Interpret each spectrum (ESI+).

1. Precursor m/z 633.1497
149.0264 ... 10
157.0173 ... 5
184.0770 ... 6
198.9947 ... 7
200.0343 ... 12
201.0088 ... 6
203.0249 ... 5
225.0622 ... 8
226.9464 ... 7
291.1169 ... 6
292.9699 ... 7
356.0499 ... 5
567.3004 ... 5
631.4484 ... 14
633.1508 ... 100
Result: Likely siloxane background ion. A better scan would help confirm this. Retention 8.2 min.

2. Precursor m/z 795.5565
146.9819 ... 24
162.9558 ... 2
184.0110 ... 3
184.0725 ... 100 C5H15NO4P+
185.0728 ... 5
186.0751 ... 2
313.2661 ... 3
465.2375 ... 2
575.5025 ... 3
576.5076 ... 2
597.4805 ... 6
599.5103 ... 2
611.4644 ... 3
613.4647 ... 3
621.4840 ... 8
622.4760 ... 5 C33H69NO7P+
721.4697 ... 7
722.4515 ... 4
737.5080 ... 3
737.5487 ... 3
745.4766 ... 4
746.4748 ... 5
747.4949 ... 3
758.5852 ... 3
780.5223 ... 6
780.5610 ... 7
781.5434 ... 4 C43H78N2O8P+ (CH2 lost)
795.5598 ... 62 precursor
Result: Tentative composition C44H80N2O8P+. Retention 8.2 min.

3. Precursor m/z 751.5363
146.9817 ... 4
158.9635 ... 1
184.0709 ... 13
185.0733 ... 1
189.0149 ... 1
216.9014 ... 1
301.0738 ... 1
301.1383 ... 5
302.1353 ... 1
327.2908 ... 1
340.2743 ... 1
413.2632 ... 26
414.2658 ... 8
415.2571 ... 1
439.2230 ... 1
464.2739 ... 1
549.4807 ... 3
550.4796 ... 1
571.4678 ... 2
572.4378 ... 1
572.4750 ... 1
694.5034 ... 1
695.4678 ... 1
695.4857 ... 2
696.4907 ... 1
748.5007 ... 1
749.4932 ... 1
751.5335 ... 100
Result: Tentative composition C42H76N2O7P+. Retention 8.3 min.

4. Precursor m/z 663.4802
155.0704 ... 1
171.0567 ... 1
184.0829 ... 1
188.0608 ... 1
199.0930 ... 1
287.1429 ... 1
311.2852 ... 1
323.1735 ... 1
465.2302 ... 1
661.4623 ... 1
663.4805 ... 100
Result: Tentative composition C37H68NaO8+. A better scan would help confirm this. Retention 8.3 min.

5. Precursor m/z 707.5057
171.0596 ... 1
184.0724 ... 7 C5H15NO4P+
185.0779 ... 1
216.0976 ... 1 C6H19NO5P+
226.9579 ... 1
246.1022 ... 1
528.4772 ... 1 C35H62NO2+
707.5079 ... 100 precursor
Result: Tentative composition C40H72N2O6P+. Retention 8.3 min.

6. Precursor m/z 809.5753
146.9807 ... 5
184.0722 ... 100 C5H15NO4P+
185.0760 ... 6
809.5757 ... 84
Result: Tentative composition C45H82N2O8P+. A better scan would help confirm this. Retention 8.4 min.

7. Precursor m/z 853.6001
146.9822 ... 1
184.0693 ... 1
598.4864 ... 1
722.4793 ... 1
781.5621 ... 1 C47H78N2O5P+ (H8O4 lost)
782.5597 ... 1 C43H79N2O8P+•
851.5751 ... 1
853.6008 ... 100 precursor
Result: Tentative composition C47H86N2O9P+. Retention 8.4 min.

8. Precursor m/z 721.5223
184.0714 ... 3 C5H15NO4P+
719.5078 ... 1
721.5222 ... 100 precursor
Result: A weak lead: SM 36:6;O2, C41H73N2O6P, [M+H]+. A better scan would help confirm this. Retention 8.4 min.

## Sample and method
Source given for the study: animalia
MS platform: maXis
Preparation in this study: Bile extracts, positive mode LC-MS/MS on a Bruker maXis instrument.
Method: positive mode LC-MS/MS, maXis
Material: bile
Title: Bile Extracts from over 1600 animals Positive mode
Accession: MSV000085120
